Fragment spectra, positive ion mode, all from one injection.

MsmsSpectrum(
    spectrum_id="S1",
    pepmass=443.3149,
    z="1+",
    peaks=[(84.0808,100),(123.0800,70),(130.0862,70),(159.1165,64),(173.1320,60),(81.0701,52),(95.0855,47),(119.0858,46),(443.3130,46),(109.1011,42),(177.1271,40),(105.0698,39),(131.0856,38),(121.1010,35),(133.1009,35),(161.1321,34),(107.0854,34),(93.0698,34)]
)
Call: Low-mass fragments fit 173.1320 C13H17+, 159.1165 C12H15+, 130.0862 C6H12NO2+, 123.0800 C8H11O+, 84.0808 C5H10N+. No confident formula. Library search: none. Retention 4.2 min.

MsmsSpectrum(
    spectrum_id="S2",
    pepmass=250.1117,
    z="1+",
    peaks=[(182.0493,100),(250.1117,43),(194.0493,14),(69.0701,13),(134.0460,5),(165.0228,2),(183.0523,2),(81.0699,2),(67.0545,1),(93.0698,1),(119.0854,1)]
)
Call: Neutral losses: C4H8 to 194.0493, C5H8 to 182.0493. Peaks explained: 194.0493 C7H8N5S+, 182.0493 C6H8N5S+, 69.0701 C5H9+. Tentatively N-(3-methylbut-2-enyl)-2-methylsulfanyl-7H-purin-6-amine, CSc1nc(NCC=C(C)C)c2[nH]cnc2n1 (C11H15N5S, [M+H]+). Retention 4.2 min.
Ranked candidates for C11H15N5S [M+H]+: N-(3-methylbut-2-enyl)-2-methylsulfanyl-7H-purin-6-amine, CSc1nc(NCC=C(C)C)c2[nH]cnc2n1, p=62%; not listed, p=38%

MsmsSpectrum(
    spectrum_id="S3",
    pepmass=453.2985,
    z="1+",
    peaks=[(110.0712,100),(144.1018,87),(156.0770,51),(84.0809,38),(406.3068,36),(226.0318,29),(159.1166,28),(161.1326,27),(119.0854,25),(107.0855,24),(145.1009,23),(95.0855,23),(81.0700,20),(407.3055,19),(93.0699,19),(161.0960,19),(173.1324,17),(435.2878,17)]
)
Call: Neutral losses: H2O to 435.2878. Low-mass fragments fit 159.1166 C12H15+, 156.0770 C6H10N3O2+, 144.1018 C7H14NO2+, 110.0712 C5H8N3+, 84.0809 C5H10N+. Formula candidates: C23H42N4O3P+ (95% of fragment height). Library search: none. Retention 4.2 min.

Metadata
Organism: Mus musculus
Acquired on: Q Exactive
Preparation in this study: Stool extracted with methanol-water (1:1); LC-MS/MS on Q Exactive, C18 reverse phase column, positive mode, sulfa drug internal standards.
Material: stool
Method: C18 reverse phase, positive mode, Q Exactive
Extract: methanol-water (1:1)
Time: pre sleep deprivation
Strain: C57BL/6N
Latitude and longitude as deposited: 42.06 N, 87.67 W
Sleep: sleep deprivation
Treatment: BBS (control)
Project: ONR Primary - Stool
Keywords: sleep, GNPS, ONR, Stool, Metabolomics
